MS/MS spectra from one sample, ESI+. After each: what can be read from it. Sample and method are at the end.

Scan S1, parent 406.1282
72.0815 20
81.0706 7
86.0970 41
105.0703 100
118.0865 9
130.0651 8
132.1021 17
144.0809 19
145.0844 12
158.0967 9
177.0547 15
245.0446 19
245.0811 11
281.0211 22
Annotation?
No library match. Ranked ion formulas (unconfirmed): C15H24N3O8S+ (79% of fragment height). Fragments with one fitting formula: 158.0967 C11H12N+, 144.0809 C10H10N+, 132.1021 C6H14NO2+, 130.0651 C9H8N+, 118.0865 C5H12NO2+, 105.0703 C8H9+, 86.0970 C5H12N+, 81.0706 C6H9+. Possible markers: 86.0970 (leucine or isoleucine immonium). RT 11.0 min.

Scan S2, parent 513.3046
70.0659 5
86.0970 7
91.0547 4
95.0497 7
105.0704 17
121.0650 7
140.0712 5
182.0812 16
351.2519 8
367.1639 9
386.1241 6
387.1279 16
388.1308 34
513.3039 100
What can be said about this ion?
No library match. Formula: undetermined. Mass differences fit C6H10O5 to 351.2519. Fragments with one fitting formula: 140.0712 C7H10NO2+, 121.0650 C8H9O+, 105.0704 C8H9+, 95.0497 C6H7O+, 91.0547 C7H7+, 86.0970 C5H12N+. Possible markers: 86.0970 (leucine or isoleucine immonium). RT 11.0 min.

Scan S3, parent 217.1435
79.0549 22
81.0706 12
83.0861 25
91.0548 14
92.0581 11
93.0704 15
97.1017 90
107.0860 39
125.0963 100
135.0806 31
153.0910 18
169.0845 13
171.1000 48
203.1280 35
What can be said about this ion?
[M+H]+ of C11H20O4; best candidate, uncertain: Dimethyl azelate, COC(=O)CCCCCCCC(=O)OC. Confidence 0.70. RT 11.0 min.
Possible structures for C11H20O4 [M+H]+ (probability): Dimethyl azelate, COC(=O)CCCCCCCC(=O)OC (0.70) | 10-Methoxy-10-oxodecanoic acid, COC(=O)CCCCCCCCC(=O)O (0.04) | something else (0.26)
Annotated peaks: 79.0549 = C6H7+ | 81.0706 = C6H9+ | 83.0861 = C6H11+ | 91.0548 = C7H7+ | 93.0704 = C7H9+ | 97.1017 = C7H13+ | 107.0860 = C8H11+ | 125.0963 = C8H13O+ loss of C3H8O3 | 135.0806 = C9H11O+ loss of C2H10O3 | 153.0910 = C9H13O2+ loss of C2H8O2 | 203.1280 = C10H19O4+ loss of CH2

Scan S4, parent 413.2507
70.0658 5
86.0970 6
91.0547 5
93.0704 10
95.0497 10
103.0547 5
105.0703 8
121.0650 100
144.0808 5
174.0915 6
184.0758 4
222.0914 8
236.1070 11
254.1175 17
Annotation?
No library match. Formula: undetermined. Fragments with one fitting formula: 121.0650 C8H9O+, 105.0703 C8H9+, 95.0497 C6H7O+, 93.0704 C7H9+, 91.0547 C7H7+, 86.0970 C5H12N+. RT 11.0 min.

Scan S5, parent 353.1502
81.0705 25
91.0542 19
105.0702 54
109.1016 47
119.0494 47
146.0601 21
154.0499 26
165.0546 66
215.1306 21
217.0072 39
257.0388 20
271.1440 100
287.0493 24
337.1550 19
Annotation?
Best ion formula, uncertain: C20H21N2O4+. A better scan would help confirm this. Confidence 0.70. RT 11.0 min.
Annotated peaks: 81.0705 = C6H9+ | 91.0542 = C7H7+ | 105.0702 = C8H9+ | 109.1016 = C8H13+ | 119.0494 = C8H7O+ | 146.0601 = C9H8NO+ | 154.0499 = C7H8NO3+ | 165.0546 = C9H9O3+ | 215.1306 = C14H17NO+• | 271.1440 = C16H19N2O2+ loss of C4H2O2

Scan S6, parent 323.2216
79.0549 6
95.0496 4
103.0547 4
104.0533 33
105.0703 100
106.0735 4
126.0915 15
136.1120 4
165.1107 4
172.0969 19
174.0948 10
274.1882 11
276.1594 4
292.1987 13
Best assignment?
Ion formula C19H31O4+; adduct and structure open. A better scan would help confirm this. Confidence 0.96. RT 11.0 min.
Annotated peaks: 79.0549 = C6H7+ | 95.0496 = C6H7O+ | 105.0703 = C8H9+

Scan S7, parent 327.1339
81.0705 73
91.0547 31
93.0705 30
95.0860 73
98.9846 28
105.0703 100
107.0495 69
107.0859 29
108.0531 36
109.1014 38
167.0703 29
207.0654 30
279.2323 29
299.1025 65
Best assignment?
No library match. Ranked ion formulas (unconfirmed): C18H19N2O4+ (83% of fragment height). If right, neutral C18H18N2O4, [M+H]+. Assuming C18H19N2O4+: main product ions: 299.1025 C16H15N2O4+, 207.0654 C11H11O4+, 167.0703 C9H11O3+, 109.1014 C8H13+, 107.0859 C8H11+, 107.0495 C7H7O+, 105.0703 C8H9+, 95.0860 C7H11+, 93.0705 C7H9+, 91.0547 C7H7+, 81.0705 C6H9+. Mass differences fit C2H4 to 299.1025. RT 11.0 min.

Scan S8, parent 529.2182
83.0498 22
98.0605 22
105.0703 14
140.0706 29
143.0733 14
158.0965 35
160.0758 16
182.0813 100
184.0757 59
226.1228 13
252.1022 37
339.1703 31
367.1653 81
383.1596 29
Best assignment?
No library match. Ranked ion formulas (unconfirmed): C27H33N2O9+ (91% of fragment height). If right, neutral C27H32N2O9, [M+H]+. Assuming C27H33N2O9+: fragments: 367.1653 C21H23N2O4+, 339.1703 C20H23N2O3+, 252.1022 C16H14NO2+, 226.1228 C15H16NO+, 184.0757 C12H10NO+, 182.0813 C9H12NO3+, 160.0758 C10H10NO+, 158.0965 C11H12N+, 140.0706 C7H10NO2+, 105.0703 C8H9+, 98.0605 C5H8NO+, 83.0498 C5H7O+. Mass differences fit C6H10O5 to 367.1653. RT 11.1 min.

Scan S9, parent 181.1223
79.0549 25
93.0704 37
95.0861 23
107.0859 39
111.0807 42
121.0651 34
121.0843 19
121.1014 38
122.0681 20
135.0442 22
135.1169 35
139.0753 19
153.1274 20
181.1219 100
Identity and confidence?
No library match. Formula: undetermined. Mass differences fit CO to 153.1274, C3H6 to 139.0753, CH2O2 to 135.1169, C2H4O2 to 121.1014. Fragments with one fitting formula: 153.1274 C10H17O+, 135.1169 C10H15+, 121.1014 C9H13+, 121.0651 C8H9O+, 111.0807 C7H11O+, 107.0859 C8H11+, 95.0861 C7H11+, 93.0704 C7H9+, 79.0549 C6H7+. RT 11.1 min.

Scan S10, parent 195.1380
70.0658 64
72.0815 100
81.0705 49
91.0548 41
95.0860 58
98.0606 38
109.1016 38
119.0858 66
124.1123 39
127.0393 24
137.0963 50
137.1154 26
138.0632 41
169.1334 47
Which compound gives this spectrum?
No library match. Formula: undetermined. Fragments with one fitting formula: 137.0963 C9H13O+, 124.1123 C8H14N+, 119.0858 C9H11+, 109.1016 C8H13+, 95.0860 C7H11+, 91.0548 C7H7+, 81.0705 C6H9+. Possible markers: 91.0548 (benzyl or tropylium). RT 11.1 min.

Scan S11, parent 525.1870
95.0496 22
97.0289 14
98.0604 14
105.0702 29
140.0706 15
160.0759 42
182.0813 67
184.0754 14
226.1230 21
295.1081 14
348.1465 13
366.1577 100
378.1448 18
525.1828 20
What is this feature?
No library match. Formula: undetermined. Fragments with one fitting formula: 140.0706 C7H10NO2+, 105.0702 C8H9+, 98.0604 C5H8NO+, 97.0289 C5H5O2+, 95.0496 C6H7O+. RT 11.1 min.

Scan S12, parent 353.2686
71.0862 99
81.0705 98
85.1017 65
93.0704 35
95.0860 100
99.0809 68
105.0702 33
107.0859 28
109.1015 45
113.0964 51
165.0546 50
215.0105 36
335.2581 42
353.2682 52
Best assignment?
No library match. Formula: undetermined. Mass differences fit H2O to 335.2581. Fragments with one fitting formula: 113.0964 C7H13O+, 109.1015 C8H13+, 107.0859 C8H11+, 105.0702 C8H9+, 99.0809 C6H11O+, 95.0860 C7H11+, 93.0704 C7H9+, 85.1017 C6H13+, 81.0705 C6H9+. RT 11.1 min.

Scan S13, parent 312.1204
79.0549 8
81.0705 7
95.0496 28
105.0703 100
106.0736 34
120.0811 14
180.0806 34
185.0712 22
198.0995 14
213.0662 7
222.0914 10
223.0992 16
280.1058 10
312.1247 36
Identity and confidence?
Best ion formula, uncertain: C16H19NNaO4+. This ion alone may not settle the call. Confidence 0.82. RT 11.2 min.
Annotated peaks: 79.0549 = C6H7+ | 81.0705 = C6H9+ | 95.0496 = C6H7O+ | 105.0703 = C8H9+ | 120.0811 = C8H10N+ | 180.0806 = C13H10N+ | 222.0914 = C15H12NO+ loss of CH7NaO3 | 223.0992 = C15H13NO+• | 312.1247 = C16H19NNaO4+ (precursor)

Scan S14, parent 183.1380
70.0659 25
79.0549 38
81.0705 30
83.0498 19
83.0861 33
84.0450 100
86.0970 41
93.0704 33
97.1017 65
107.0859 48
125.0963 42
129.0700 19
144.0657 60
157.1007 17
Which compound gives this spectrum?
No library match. Formula: undetermined. Fragments with one fitting formula: 125.0963 C8H13O+, 107.0859 C8H11+, 97.1017 C7H13+, 93.0704 C7H9+, 83.0861 C6H11+, 83.0498 C5H7O+, 81.0705 C6H9+, 79.0549 C6H7+. RT 11.2 min.

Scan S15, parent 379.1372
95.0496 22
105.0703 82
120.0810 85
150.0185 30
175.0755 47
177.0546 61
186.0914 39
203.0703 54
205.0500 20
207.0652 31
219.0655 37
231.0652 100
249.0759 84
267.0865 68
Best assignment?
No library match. Formula: undetermined. Fragments with one fitting formula: 150.0185 C7H4NO3+, 120.0810 C8H10N+, 105.0703 C8H9+, 95.0496 C6H7O+. Possible markers: 120.0810 (phenylalanine immonium). RT 11.2 min.

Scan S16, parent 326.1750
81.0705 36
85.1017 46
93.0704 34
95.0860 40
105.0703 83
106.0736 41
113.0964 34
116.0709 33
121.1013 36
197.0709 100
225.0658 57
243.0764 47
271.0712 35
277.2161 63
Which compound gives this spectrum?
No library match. Formula: undetermined. Fragments with one fitting formula: 121.1013 C9H13+, 116.0709 C5H10NO2+, 113.0964 C7H13O+, 105.0703 C8H9+, 95.0860 C7H11+, 93.0704 C7H9+, 85.1017 C6H13+, 81.0705 C6H9+. RT 11.3 min.

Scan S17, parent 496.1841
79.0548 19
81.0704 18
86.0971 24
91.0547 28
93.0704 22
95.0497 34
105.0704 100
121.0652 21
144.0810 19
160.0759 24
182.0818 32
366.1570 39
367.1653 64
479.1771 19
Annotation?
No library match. Ranked ion formulas (unconfirmed): C27H27N3NaO5+ (92% of fragment height); C22H31N3O8P+ (92% of fragment height). Fragments with one fitting formula: 144.0810 C10H10N+, 121.0652 C8H9O+, 105.0704 C8H9+, 95.0497 C6H7O+, 93.0704 C7H9+, 91.0547 C7H7+, 86.0971 C5H12N+, 81.0704 C6H9+, 79.0548 C6H7+. Possible markers: 91.0547 (benzyl or tropylium). RT 11.3 min.

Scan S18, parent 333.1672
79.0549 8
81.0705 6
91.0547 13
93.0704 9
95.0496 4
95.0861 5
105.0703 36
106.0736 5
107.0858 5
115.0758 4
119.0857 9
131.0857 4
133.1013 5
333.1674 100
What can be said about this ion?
Best ion formula, uncertain: C17H26NaO5+. Confidence 0.60. RT 11.3 min.
Annotated peaks: 79.0549 = C6H7+ | 81.0705 = C6H9+ | 91.0547 = C7H7+ | 93.0704 = C7H9+ | 95.0496 = C6H7O+ | 95.0861 = C7H11+ | 105.0703 = C8H9+ | 107.0858 = C8H11+ | 115.0758 = C6H11O2+ | 119.0857 = C9H11+ | 131.0857 = C10H11+ | 133.1013 = C10H13+ | 333.1674 = C17H26NaO5+ (precursor)

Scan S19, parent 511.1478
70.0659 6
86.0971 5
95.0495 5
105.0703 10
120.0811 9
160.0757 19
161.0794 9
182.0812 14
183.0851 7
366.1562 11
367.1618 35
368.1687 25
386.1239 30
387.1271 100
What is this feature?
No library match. Formula: undetermined. Fragments with one fitting formula: 160.0757 C10H10NO+, 120.0811 C8H10N+, 105.0703 C8H9+, 95.0495 C6H7O+. RT 11.3 min.

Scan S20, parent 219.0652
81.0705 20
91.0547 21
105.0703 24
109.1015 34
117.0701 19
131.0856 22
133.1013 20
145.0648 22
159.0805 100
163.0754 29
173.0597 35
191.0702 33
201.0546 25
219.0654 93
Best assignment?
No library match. Formula: undetermined. Mass differences fit H2O to 201.0546, CO to 191.0702, CH2O2 to 173.0597, C2H2O3 to 145.0648. Fragments with one fitting formula: 159.0805 C11H11O+, 145.0648 C10H9O+, 131.0856 C10H11+, 117.0701 C9H9+, 105.0703 C8H9+, 91.0547 C7H7+, 81.0705 C6H9+. Possible markers: 91.0547 (benzyl or tropylium). RT 11.4 min.

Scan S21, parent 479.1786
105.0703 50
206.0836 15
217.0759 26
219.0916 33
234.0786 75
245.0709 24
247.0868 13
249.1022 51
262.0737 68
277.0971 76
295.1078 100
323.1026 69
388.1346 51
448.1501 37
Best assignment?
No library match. Ranked ion formulas (unconfirmed): C22H31N4O4S2+ (100% of fragment height). Fragments with one fitting formula: 105.0703 C8H9+. RT 11.4 min.

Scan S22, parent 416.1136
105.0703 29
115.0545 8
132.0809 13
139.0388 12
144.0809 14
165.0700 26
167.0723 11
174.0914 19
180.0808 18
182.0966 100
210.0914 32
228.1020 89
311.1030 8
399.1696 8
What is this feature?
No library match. Formula: undetermined. Fragments with one fitting formula: 174.0914 C11H12NO+, 144.0809 C10H10N+, 132.0809 C9H10N+, 115.0545 C9H7+, 105.0703 C8H9+. RT 11.4 min.

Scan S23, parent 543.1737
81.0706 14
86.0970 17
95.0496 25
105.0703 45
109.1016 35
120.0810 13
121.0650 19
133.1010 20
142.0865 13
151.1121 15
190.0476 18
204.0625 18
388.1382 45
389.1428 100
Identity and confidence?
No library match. Formula: undetermined. Fragments with one fitting formula: 151.1121 C10H15O+, 142.0865 C7H12NO2+, 121.0650 C8H9O+, 120.0810 C8H10N+, 109.1016 C8H13+, 105.0703 C8H9+, 95.0496 C6H7O+, 86.0970 C5H12N+. Possible markers: 86.0970 (leucine or isoleucine immonium). RT 11.4 min.

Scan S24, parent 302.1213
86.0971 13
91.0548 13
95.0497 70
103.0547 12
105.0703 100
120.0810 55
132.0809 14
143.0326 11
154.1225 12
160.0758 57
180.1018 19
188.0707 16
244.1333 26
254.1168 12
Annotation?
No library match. Ranked ion formulas (unconfirmed): C17H20NO2S+ (73% of fragment height); C11H21NNaO7+ (63% of fragment height). If right, neutral C17H19NO2S, [M+H]+. Assuming C17H20NO2S+: assigned ions: 244.1333 C15H18NO2+, 188.0707 C11H10NO2+, 180.1018 C10H14NO2+, 160.0758 C10H10NO+, 154.1225 C9H16NO+, 132.0809 C9H10N+, 120.0810 C8H10N+, 105.0703 C8H9+, 103.0547 C8H7+, 95.0497 C6H7O+, 91.0548 C7H7+, 86.0971 C5H12N+. RT 11.4 min.

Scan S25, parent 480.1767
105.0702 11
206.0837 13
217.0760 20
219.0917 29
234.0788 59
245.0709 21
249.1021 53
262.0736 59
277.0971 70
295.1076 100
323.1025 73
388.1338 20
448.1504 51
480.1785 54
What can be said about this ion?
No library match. Formula: undetermined. Mass differences fit CH4O to 448.1504, C8H13NO5 to 277.0971. Fragments with one fitting formula: 105.0702 C8H9+. RT 11.4 min.

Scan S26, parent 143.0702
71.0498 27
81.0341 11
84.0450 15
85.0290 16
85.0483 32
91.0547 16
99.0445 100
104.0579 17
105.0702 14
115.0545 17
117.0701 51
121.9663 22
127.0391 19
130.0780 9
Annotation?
Ion formula C7H11O3+; adduct and structure open. RT 11.4 min.

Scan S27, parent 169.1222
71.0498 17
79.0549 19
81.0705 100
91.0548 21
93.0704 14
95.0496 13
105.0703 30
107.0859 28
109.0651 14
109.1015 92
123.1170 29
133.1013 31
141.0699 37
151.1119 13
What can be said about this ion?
Ion C10H17O2+, likely [M+H]+ of C10H16O2; structure open. Confidence 0.87. RT 11.4 min.
Possible structures for C10H16O2 [M+H]+ (probability): Jasmine lactone, CCC=CCC1CCCC(=O)O1 (0.07) | UNII-X12NB2ST6R, CCC=CCCC1CCC(=O)O1 (0.04) | something else (0.89)
Annotated peaks: 71.0498 = C4H7O+ loss of C6H10O | 79.0549 = C6H7+ loss of C4H10O2 | 81.0705 = C6H9+ loss of C4H8O2 | 91.0548 = C7H7+ loss of C3H10O2 | 93.0704 = C7H9+ loss of C3H8O2 | 95.0496 = C6H7O+ loss of C4H10O | 105.0703 = C8H9+ loss of C2H8O2 | 107.0859 = C8H11+ loss of C2H6O2 | 109.0651 = C7H9O+ loss of C3H8O | 109.1015 = C8H13+ loss of C2H4O2 | 123.1170 = C9H15+ loss of CH2O2 | 133.1013 = C10H13+ loss of 2 H2O | 151.1119 = C10H15O+ loss of H2O

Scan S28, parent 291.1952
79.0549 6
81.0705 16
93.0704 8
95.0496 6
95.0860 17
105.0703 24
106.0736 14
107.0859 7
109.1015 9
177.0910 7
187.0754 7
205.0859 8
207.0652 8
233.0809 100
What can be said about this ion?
Best ion formula, uncertain: C18H27O3+. A better scan would help confirm this. Much of the strong signal is not assigned to this ion. RT 11.4 min.

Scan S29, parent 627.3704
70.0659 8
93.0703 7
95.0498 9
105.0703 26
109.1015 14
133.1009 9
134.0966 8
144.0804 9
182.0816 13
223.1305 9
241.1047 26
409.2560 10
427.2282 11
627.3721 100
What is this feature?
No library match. Formula: undetermined. Fragments with one fitting formula: 134.0966 C9H12N+, 109.1015 C8H13+, 105.0703 C8H9+, 95.0498 C6H7O+, 93.0703 C7H9+. RT 11.4 min.

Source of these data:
Study organism: Streptomyces
Mass spectrometer: Q Exactive
Study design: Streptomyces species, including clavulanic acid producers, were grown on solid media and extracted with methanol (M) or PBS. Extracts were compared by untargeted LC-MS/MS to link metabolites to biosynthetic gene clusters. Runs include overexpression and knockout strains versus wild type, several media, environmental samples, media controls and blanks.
Extract: methanol
Genotype: wild type
Study: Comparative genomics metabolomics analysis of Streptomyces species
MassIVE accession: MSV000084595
